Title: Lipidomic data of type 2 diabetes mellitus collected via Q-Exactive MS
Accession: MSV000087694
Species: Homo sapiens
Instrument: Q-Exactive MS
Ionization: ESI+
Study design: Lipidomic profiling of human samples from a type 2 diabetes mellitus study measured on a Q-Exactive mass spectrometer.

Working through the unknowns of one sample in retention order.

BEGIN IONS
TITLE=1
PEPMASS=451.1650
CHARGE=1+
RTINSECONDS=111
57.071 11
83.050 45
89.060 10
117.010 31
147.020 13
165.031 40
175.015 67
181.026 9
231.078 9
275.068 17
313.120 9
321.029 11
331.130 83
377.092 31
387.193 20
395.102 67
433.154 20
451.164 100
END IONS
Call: Best ion formula, uncertain: C19H33O8P2+.
Fragment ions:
451.164 C19H33O8P2+ precursor
377.092 C15H23O7P2+ (C4H10O lost)
313.120 C15H22O5P+
231.078 C10H16O4P+
175.015 C6H8O4P+
165.031 C5H10O4P+
147.020 C5H8O3P+
89.060 C4H9O2+
83.050 C5H7O+
57.071 C4H9+

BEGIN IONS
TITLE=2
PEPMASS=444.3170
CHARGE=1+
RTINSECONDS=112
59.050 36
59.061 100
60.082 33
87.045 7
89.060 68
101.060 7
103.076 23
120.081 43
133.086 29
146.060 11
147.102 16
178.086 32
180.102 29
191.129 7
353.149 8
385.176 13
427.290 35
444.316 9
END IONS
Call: The ion is C20H46NO9+. Class: Organooxygen compounds. A better scan would help confirm this.
Fragment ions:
444.316 C20H46NO9+ precursor
191.129 C9H19O4+
180.102 C10H14NO2+
178.086 C10H12NO2+
147.102 C7H15O3+
133.086 C6H13O3+
103.076 C5H11O2+
101.060 C5H9O2+
89.060 C4H9O2+
87.045 C4H7O2+
59.050 C3H7O+

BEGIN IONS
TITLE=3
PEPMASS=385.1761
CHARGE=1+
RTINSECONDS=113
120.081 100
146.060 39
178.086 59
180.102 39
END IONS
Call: Tentatively COC(=O)NC(Cc1ccccc1)C(=O)NC(Cc1ccccc1)C(=O)OC or a related isomer (C21H24N2O5, [M+H]+). Class: Carboxylic acids and derivatives.
Fragment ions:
180.102 C10H14NO2+
178.086 C10H12NO2+
146.060 C9H8NO+
120.081 C8H10N+
Chance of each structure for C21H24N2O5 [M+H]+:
COC(=O)NC(Cc1ccccc1)C(=O)NC(Cc1ccccc1)C(=O)OC (0.33)
COC(=O)C(Cc1ccccc1)NC(=O)NC(Cc1ccccc1)C(=O)OC (0.04)
not listed (0.63)

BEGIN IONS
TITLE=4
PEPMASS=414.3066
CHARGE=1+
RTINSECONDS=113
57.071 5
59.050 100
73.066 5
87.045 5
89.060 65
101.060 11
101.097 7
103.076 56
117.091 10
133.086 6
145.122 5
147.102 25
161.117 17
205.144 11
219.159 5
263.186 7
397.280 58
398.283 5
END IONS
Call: Ion C19H44NO8+, likely [M+NH4]+ of C19H40O8; structure open.
Fragment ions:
397.280 C19H41O8+ (NH3 lost)
205.144 C10H21O4+
161.117 C8H17O3+
147.102 C7H15O3+
145.122 C8H17O2+
133.086 C6H13O3+
117.091 C6H13O2+
103.076 C5H11O2+
101.097 C6H13O+
101.060 C5H9O2+
89.060 C4H9O2+
87.045 C4H7O2+
73.066 C4H9O+
59.050 C3H7O+
57.071 C4H9+
Chance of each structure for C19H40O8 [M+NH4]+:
CCCCOCCOCCOCCOCCOCCOCCOCCOC (0.23)
not listed (0.77)

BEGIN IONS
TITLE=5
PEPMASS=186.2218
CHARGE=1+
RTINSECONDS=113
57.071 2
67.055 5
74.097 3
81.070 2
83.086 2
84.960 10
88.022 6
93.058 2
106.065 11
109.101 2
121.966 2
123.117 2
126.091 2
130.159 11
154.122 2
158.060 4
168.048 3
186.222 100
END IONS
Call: The ion is C12H28N+.

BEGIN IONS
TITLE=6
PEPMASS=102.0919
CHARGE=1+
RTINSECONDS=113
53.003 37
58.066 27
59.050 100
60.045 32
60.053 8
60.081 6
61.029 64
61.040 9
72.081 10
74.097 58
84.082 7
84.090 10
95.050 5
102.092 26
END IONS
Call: Best ion formula, uncertain: C5H12NO+.
Fragment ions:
102.092 C5H12NO+ precursor
84.082 C5H10N+ (H2O lost)
74.097 C4H12N+ (CO lost)
72.081 C4H10N+ (CH2O lost)
60.081 C3H10N+ (C2H2O lost)
60.045 C2H6NO+ (C3H6 lost)
59.050 C3H7O+ (C2H5N lost)
58.066 C3H8N+ (C2H4O lost)

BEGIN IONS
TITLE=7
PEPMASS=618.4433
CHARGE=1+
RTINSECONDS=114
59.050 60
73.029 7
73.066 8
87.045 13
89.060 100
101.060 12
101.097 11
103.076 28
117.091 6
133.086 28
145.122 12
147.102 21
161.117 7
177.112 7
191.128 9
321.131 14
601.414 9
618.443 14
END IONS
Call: Ion C29H64NO12+, likely [M+NH4]+ of C29H60O12; structure open. Class: Organooxygen compounds.
Fragment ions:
618.443 C29H64NO12+ precursor
191.128 C9H19O4+
177.112 C8H17O4+
161.117 C8H17O3+
147.102 C7H15O3+
145.122 C8H17O2+
133.086 C6H13O3+
117.091 C6H13O2+
103.076 C5H11O2+
101.097 C6H13O+
101.060 C5H9O2+
89.060 C4H9O2+
87.045 C4H7O2+
73.066 C4H9O+
73.029 C3H5O2+
59.050 C3H7O+
Chance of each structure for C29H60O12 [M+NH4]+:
CCCCCCOCCOCCOCCOCCOCCOCCOCCOCCOCCOCCOCCOC (0.44)
not listed (0.56)

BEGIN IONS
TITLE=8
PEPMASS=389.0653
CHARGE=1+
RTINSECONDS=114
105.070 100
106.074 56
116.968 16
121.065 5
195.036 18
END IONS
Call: Tentative formulas, best first: C14H17N2O9S+, score 0.77. Top candidate: [M+H]+ of C14H16N2O9S. Under C14H17N2O9S+: peaks explained: 121.065 C8H9O+, 105.070 C8H9+.

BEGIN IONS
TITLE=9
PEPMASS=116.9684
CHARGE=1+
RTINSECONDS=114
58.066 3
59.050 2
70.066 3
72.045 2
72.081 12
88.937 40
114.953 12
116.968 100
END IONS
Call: Reads as inorganic or metal-containing ion.

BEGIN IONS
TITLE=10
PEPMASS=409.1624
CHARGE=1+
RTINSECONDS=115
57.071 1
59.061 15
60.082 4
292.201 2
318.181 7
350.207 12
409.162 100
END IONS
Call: The ion is C22H26NaO6+. Another ion of the same compound would help confirm this.

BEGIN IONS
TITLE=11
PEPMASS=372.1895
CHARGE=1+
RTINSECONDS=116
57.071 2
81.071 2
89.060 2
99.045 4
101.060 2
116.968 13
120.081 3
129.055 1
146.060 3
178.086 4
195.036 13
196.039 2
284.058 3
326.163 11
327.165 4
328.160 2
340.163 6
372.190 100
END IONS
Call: The ion is C18H27N3NaO4+. Another ion of the same compound would help confirm this.

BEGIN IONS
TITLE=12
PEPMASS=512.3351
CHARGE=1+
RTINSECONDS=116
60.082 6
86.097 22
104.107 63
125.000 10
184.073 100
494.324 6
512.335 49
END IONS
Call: A weak lead: LPC 16:0;O, C24H50NO8P, [M+H]+.
Fragment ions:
512.335 C24H51NO8P+ precursor
184.073 C5H15NO4P+
125.000 C2H6O4P+
104.107 C5H14NO+
86.097 C5H12N+
60.082 C3H10N+

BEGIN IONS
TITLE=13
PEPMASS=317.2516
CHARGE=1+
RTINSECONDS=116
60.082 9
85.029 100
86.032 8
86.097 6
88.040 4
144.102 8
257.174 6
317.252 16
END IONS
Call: Tentative formulas, best first: C18H37O2S+, score 0.28. Small ions: 86.097 C5H12N+, 85.029 C4H5O2+. Commonly read as 85.029 (the acylcarnitine marker), though other structures fit.

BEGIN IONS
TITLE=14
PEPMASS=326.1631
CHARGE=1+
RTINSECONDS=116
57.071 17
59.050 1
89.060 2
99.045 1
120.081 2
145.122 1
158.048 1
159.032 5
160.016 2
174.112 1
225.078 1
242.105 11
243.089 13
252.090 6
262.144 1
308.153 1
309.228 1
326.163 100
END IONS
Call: Ion C17H20N5O2+, likely [M+H]+ of C17H19N5O2; structure open.
Fragment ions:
326.163 C17H20N5O2+ precursor
308.153 C17H18N5O+ (H2O lost)
252.090 C13H10N5O+ (C4H10O lost)
243.089 C12H11N4O2+ (C5H9N lost)
242.105 C12H12N5O+ (C5H8O lost)
225.078 C12H9N4O+
159.032 C9H5NO2+•
120.081 C8H10N+
99.045 C5H7O2+
59.050 C3H7O+
57.071 C4H9+

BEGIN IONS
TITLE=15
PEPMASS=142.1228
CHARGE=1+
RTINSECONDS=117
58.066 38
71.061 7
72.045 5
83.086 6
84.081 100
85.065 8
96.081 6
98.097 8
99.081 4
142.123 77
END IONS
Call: Ion C8H16NO+, likely [M+H]+ of C8H15NO; structure open.
Fragment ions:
142.123 C8H16NO+ precursor
99.081 C6H11O+ (C2H5N lost)
98.097 C6H12N+ (C2H4O lost)
96.081 C6H10N+ (C2H6O lost)
85.065 C5H9O+ (C3H7N lost)
84.081 C5H10N+ (C3H6O lost)
83.086 C6H11+ (C2H5NO lost)
72.045 C3H6NO+ (C5H10 lost)
58.066 C3H8N+ (C5H8O lost)

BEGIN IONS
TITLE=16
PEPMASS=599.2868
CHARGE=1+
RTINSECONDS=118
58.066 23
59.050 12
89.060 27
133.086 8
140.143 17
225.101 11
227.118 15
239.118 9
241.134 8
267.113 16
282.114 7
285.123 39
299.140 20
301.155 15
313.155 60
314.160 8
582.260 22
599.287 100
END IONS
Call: Ion C34H39N4O6+, likely [M+H]+ of C34H38N4O6; structure open.

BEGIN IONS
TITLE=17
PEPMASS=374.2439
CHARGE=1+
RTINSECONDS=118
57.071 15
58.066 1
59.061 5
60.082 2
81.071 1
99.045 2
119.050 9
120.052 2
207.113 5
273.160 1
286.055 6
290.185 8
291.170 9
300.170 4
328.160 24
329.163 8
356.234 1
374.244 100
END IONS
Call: Small ions: 99.045 C5H7O2+, 81.071 C6H9+, 60.082 C3H10N+, 59.061 C2H7N2+, 58.066 C3H8N+.

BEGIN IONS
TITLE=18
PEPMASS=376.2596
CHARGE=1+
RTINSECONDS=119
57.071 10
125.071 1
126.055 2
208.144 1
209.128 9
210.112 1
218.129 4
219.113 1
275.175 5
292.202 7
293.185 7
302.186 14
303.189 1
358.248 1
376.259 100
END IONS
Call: The ion is C21H34N3O3+.

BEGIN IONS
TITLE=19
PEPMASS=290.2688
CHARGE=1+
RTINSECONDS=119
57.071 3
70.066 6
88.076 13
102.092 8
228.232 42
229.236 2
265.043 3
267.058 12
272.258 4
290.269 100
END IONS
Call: Tentatively 2-[decyl-[2-(2-hydroxyethoxy)ethyl]amino]ethanol, CCCCCCCCCCN(CCO)CCOCCO or a related isomer (C16H35NO3, [M+H]+).
Fragment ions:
290.269 C16H36NO3+ precursor
228.232 C14H30NO+ (C2H6O2 lost)
102.092 C5H12NO+
88.076 C4H10NO+
70.066 C4H8N+
57.071 C4H9+
Chance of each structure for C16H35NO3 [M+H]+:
2-[decyl-[2-(2-hydroxyethoxy)ethyl]amino]ethanol, CCCCCCCCCCN(CCO)CCOCCO (0.66)
not listed (0.34)

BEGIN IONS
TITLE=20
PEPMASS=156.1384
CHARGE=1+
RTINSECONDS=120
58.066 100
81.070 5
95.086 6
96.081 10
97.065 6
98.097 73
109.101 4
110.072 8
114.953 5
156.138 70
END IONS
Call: Tentatively Triacetonamine, CC1(C)CC(=O)CC(C)(C)N1 (C9H17NO, [M+H]+).
Fragment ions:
156.138 C9H18NO+ precursor
109.101 C8H13+ (CH5NO lost)
98.097 C6H12N+ (C3H6O lost)
97.065 C6H9O+ (C3H9N lost)
96.081 C6H10N+ (C3H8O lost)
95.086 C7H11+ (C2H7NO lost)
81.070 C6H9+ (C3H9NO lost)
58.066 C3H8N+ (C6H10O lost)
Chance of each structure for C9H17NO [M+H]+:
Triacetonamine, CC1(C)CC(=O)CC(C)(C)N1 (0.65)
not listed (0.35)

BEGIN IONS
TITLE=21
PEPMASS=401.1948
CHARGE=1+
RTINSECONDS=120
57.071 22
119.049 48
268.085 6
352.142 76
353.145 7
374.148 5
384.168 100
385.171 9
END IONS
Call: Reads as metal adduct ion.

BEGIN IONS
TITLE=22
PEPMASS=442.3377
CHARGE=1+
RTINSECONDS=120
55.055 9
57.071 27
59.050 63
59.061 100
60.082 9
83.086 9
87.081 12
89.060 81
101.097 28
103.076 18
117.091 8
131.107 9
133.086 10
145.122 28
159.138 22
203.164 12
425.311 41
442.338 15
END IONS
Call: Ion C21H48NO8+, likely [M+NH4]+ of C21H44O8; structure open. Class: Organooxygen compounds.
Fragment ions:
442.338 C21H48NO8+ precursor
203.164 C11H23O3+
159.138 C9H19O2+
145.122 C8H17O2+
133.086 C6H13O3+
131.107 C7H15O2+
117.091 C6H13O2+
103.076 C5H11O2+
101.097 C6H13O+
89.060 C4H9O2+
87.081 C5H11O+
83.086 C6H11+
59.050 C3H7O+
57.071 C4H9+
55.055 C4H7+
Chance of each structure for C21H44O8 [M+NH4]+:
CCCCOCCOCCOCCOCCOCCOCCOCCOCCC (in silico) (0.07)
CCCCOCCOCCOCCOCCOCCOCCOCCOC(C)C (0.05)
not listed (0.88)

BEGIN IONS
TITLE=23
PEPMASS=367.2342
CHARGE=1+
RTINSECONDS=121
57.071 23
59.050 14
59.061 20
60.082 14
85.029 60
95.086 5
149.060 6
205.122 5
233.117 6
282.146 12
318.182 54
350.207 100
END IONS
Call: Best ion formula, uncertain: C18H31N4O4+.
Fragment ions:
318.182 C17H24N3O3+ (CH7NO lost)
282.146 C13H20N3O4+ (C5H11N lost)
205.122 C13H17O2+
149.060 C9H9O2+
95.086 C7H11+
85.029 C4H5O2+
60.082 C3H10N+
59.061 C2H7N2+
59.050 C3H7O+
57.071 C4H9+

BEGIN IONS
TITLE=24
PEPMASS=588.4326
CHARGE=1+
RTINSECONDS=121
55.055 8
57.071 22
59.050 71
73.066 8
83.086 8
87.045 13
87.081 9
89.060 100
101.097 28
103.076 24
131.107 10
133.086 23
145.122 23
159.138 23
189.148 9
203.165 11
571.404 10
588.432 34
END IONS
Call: Ion C28H62NO11+, likely [M+NH4]+ of C28H58O11; structure open. Class: Organooxygen compounds.
Fragment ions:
588.432 C28H62NO11+ precursor
203.165 C11H23O3+
159.138 C9H19O2+
145.122 C8H17O2+
133.086 C6H13O3+
131.107 C7H15O2+
103.076 C5H11O2+
101.097 C6H13O+
89.060 C4H9O2+
87.081 C5H11O+
87.045 C4H7O2+
83.086 C6H11+
73.066 C4H9O+
59.050 C3H7O+
57.071 C4H9+
55.055 C4H7+
Chance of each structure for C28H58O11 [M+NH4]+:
CCCCOCCOCCOCCOCCOCCOCCOCCOCCOCCOCCOCCCC (0.22)
not listed (0.78)

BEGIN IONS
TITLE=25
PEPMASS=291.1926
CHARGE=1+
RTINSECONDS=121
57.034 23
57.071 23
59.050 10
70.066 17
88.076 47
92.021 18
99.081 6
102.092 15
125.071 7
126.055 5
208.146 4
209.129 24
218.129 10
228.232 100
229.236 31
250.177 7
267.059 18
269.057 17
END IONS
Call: Small ions: 102.092 C5H12NO+, 99.081 C6H11O+, 88.076 C4H10NO+, 70.066 C4H8N+, 59.050 C3H7O+, 57.034 C3H5O+. Commonly read as 70.066 (proline immonium), though other structures fit.
